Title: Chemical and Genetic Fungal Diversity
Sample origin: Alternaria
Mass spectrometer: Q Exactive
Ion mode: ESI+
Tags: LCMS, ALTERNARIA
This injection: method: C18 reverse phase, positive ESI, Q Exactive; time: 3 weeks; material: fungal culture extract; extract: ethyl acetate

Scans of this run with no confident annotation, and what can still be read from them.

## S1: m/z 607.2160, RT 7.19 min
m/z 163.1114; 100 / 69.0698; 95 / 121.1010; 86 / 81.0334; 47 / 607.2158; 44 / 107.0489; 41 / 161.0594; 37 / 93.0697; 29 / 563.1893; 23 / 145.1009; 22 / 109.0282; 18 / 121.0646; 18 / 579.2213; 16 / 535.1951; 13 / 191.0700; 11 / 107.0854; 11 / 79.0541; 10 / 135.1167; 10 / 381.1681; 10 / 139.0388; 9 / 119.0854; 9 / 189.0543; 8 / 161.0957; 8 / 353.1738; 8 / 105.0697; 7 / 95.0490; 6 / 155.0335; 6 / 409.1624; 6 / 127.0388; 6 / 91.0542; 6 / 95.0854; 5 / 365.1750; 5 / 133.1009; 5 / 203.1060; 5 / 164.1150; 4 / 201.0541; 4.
Ion formula probably C33H35O11+.
Peak formulas, by exact mass: 69.0698 C5H9+; 79.0541 C6H7+; 81.0334 C5H5O+; 91.0542 C7H7+; 93.0697 C7H9+; 95.0490 C6H7O+; 95.0854 C7H11+; 105.0697 C8H9+; 107.0489 C7H7O+; 107.0854 C8H11+; 109.0282 C6H5O2+; 119.0854 C9H11+; 121.0646 C8H9O+; 127.0388 C6H7O3+; 133.1009 C10H13+; 135.1167 C10H15+; 139.0388 C7H7O3+; 145.1009 C11H13+; 155.0335 C7H7O4+; 161.0594 C10H9O2+; 161.0957 C11H13O+; 163.1114 C11H15O+; 189.0543 C11H9O3+; 191.0700 C11H11O3+; 201.0541 C12H9O3+; 203.1060 C13H15O2+; 353.1738 C22H25O4+; 365.1750 C23H25O4+; 381.1681 C23H25O5+; 409.1624 C24H25O6+ (loss of C9H10O5); 535.1951 C30H31O9+ (loss of C3H4O2); 563.1893 C31H31O10+ (loss of C2H4O); 579.2213 C32H35O10+ (loss of CO); 607.2158 C33H35O11+ (precursor)

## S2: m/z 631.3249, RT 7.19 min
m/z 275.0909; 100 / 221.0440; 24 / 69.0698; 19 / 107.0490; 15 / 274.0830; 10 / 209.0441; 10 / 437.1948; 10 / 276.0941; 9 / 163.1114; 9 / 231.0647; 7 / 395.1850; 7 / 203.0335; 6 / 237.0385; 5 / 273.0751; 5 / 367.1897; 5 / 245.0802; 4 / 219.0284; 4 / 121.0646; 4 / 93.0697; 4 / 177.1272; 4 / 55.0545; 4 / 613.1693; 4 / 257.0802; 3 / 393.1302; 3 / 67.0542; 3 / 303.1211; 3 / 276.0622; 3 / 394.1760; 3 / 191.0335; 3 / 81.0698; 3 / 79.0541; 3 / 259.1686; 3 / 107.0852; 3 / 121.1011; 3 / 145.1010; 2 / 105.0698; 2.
Candidate ion formulas, none certain: C38H47O8+ 0.56. Top candidate: [M+H]+ of C38H46O8. Under C38H47O8+: fragments: 437.1948 C26H29O6+, 395.1850 C24H27O5+, 367.1897 C23H27O4+, 275.0909 C15H15O5+, 273.0751 C15H13O5+, 245.0802 C14H13O4+, 237.0385 C11H9O6+, 231.0647 C13H11O4+, 221.0440 C11H9O5+, 219.0284 C11H7O5+, 209.0441 C10H9O5+, 203.0335 C11H7O4+, 163.1114 C11H15O+, 107.0490 C7H7O+, 69.0698 C5H9+. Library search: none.

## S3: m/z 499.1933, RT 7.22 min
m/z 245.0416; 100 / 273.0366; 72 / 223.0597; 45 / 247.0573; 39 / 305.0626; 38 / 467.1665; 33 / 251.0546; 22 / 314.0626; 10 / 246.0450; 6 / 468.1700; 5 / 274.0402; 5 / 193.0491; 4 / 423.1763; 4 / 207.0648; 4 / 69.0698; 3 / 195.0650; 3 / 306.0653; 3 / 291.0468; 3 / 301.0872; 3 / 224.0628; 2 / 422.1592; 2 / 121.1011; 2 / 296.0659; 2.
C25H32NaO9+; most likely C25H32O9 as [M+Na]+. No structure assigned.
Peak formulas, by exact mass: 193.0491 C10H9O4+; 223.0597 C11H11O5+; 245.0416 C11H10NaO5+; 247.0573 C11H12NaO5+; 251.0546 C12H11O6+; 273.0366 C12H10NaO6+; 305.0626 C13H14NaO7+ (loss of C12H18O2); 314.0626 C13H14O9+•; 423.1763 C23H28NaO6+ (loss of C2H4O3); 467.1665 C24H28NaO8+ (loss of CH4O)

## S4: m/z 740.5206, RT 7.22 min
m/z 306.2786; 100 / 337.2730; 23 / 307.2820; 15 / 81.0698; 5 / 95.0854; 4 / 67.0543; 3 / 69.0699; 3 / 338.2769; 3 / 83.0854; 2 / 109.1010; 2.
C41H75NO8P+; most likely C41H74NO8P as [M+H]+. No structure assigned. Class: Glycerophospholipids.
Chance of each structure for C41H74NO8P [M+H]+: LNAPE 18:2/N-18:2, CCCCCC=CCC=CCCCCCCCC(=O)NCCOP(=O)(O)OCC(O)COC(=O)CCCCCCCC=CCC=CCCCCC 0.30; not listed 0.70
Peak formulas, by exact mass: 81.0698 C6H9+; 95.0854 C7H11+; 306.2786 C20H36NO+; 337.2730 C21H37O3+

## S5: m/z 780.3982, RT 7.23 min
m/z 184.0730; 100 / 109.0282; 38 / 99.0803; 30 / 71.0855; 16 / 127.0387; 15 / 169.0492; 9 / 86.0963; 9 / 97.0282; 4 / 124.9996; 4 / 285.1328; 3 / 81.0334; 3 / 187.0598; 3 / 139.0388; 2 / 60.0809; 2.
Fragments with one fitting formula: 169.0492 C8H9O4+, 127.0387 C6H7O3+, 109.0282 C6H5O2+, 99.0803 C6H11O+, 86.0963 C5H12N+, 71.0855 C5H11+. Formula: undetermined. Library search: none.

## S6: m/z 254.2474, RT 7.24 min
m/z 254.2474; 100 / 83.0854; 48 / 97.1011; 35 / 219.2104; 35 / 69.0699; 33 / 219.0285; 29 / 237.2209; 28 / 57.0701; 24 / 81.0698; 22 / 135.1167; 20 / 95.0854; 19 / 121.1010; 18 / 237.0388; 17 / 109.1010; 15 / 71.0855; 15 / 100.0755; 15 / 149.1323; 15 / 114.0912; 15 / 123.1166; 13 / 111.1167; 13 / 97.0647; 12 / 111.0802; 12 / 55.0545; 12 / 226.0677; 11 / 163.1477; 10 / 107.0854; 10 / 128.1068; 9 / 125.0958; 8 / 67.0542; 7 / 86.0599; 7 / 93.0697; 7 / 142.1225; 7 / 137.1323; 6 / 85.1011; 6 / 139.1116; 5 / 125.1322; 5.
C16H32NO+; most likely C16H31NO as [M+H]+. No structure assigned. Class: Fatty Acyls.
Peak formulas, by exact mass: 55.0545 C4H7+ (loss of C12H25NO); 57.0701 C4H9+ (loss of C12H23NO); 67.0542 C5H7+ (loss of C11H25NO); 69.0699 C5H9+ (loss of C11H23NO); 71.0855 C5H11+ (loss of C11H21NO); 81.0698 C6H9+ (loss of C10H23NO); 83.0854 C6H11+ (loss of C10H21NO); 85.1011 C6H13+ (loss of C10H19NO); 86.0599 C4H8NO+ (loss of C12H24); 93.0697 C7H9+ (loss of C9H23NO); 95.0854 C7H11+ (loss of C9H21NO); 97.0647 C6H9O+ (loss of C10H23N); 97.1011 C7H13+ (loss of C9H19NO); 100.0755 C5H10NO+ (loss of C11H22); 107.0854 C8H11+ (loss of C8H21NO); 109.1010 C8H13+ (loss of C8H19NO); 111.0802 C7H11O+ (loss of C9H21N); 111.1167 C8H15+ (loss of C8H17NO); 114.0912 C6H12NO+ (loss of C10H20); 123.1166 C9H15+ (loss of C7H17NO); 125.0958 C8H13O+ (loss of C8H19N); 125.1322 C9H17+ (loss of C7H15NO); 128.1068 C7H14NO+ (loss of C9H18); 135.1167 C10H15+ (loss of C6H17NO); 137.1323 C10H17+ (loss of C6H15NO); 139.1116 C9H15O+ (loss of C7H17N); 142.1225 C8H16NO+ (loss of C8H16); 219.2104 C16H27+ (loss of H2O + NH3); 237.2209 C16H29O+ (loss of NH3); 254.2474 C16H32NO+ (precursor)

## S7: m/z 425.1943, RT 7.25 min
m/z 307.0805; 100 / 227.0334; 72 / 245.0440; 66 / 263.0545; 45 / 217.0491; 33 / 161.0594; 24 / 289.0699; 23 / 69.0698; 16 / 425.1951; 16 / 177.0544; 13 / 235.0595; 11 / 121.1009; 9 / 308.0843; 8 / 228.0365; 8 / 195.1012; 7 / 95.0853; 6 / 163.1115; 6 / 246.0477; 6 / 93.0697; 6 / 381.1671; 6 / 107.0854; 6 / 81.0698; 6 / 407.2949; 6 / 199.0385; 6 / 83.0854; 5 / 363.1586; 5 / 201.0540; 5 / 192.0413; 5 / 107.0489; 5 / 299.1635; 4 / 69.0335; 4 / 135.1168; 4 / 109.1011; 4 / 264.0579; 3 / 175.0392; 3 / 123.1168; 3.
Ion formula probably C25H29O6+. This spectrum alone may not be enough to confirm it.
Peak formulas, by exact mass: 69.0335 C4H5O+; 69.0698 C5H9+; 81.0698 C6H9+; 83.0854 C6H11+; 93.0697 C7H9+; 95.0853 C7H11+; 107.0489 C7H7O+; 107.0854 C8H11+; 161.0594 C10H9O2+; 163.1115 C11H15O+; 177.0544 C10H9O3+; 195.1012 C11H15O3+; 199.0385 C12H7O3+; 201.0540 C12H9O3+; 217.0491 C12H9O4+; 227.0334 C13H7O4+ (loss of C12H22O2); 235.0595 C12H11O5+ (loss of C13H18O); 245.0440 C13H9O5+ (loss of C12H20O); 263.0545 C13H11O6+ (loss of C12H18); 289.0699 C15H13O6+ (loss of C10H16); 299.1635 C19H23O3+ (loss of C6H6O3); 363.1586 C23H23O4+ (loss of C2H6O2); 425.1951 C25H29O6+ (precursor)

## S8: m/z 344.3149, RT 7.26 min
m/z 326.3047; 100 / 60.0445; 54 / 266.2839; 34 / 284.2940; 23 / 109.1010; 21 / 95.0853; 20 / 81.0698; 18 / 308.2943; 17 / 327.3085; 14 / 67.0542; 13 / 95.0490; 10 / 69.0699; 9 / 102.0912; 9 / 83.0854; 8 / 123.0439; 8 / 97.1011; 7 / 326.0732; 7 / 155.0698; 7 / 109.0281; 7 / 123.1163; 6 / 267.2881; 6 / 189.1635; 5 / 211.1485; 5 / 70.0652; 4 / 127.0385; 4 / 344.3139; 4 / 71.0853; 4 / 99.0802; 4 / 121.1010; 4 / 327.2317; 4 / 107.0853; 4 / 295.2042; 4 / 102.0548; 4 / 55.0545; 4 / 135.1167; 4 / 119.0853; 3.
Probably Cer 20:0;O2, C20H41NO3, as [M+H]+.
Peak formulas, by exact mass: 60.0445 C2H6NO+; 67.0542 C5H7+; 69.0699 C5H9+; 70.0652 C4H8N+; 71.0853 C5H11+; 81.0698 C6H9+; 83.0854 C6H11+; 95.0490 C6H7O+; 95.0853 C7H11+; 97.1011 C7H13+; 99.0802 C6H11O+; 102.0912 C5H12NO+; 109.1010 C8H13+; 123.1163 C9H15+; 189.1635 C14H21+ (loss of C6H21NO3); 266.2839 C18H36N+ (loss of C2H6O3); 284.2940 C18H38NO+ (loss of C2H4O2); 308.2943 C20H38NO+ (loss of 2 H2O); 326.3047 C20H40NO2+ (loss of H2O); 344.3139 C20H42NO3+ (precursor)
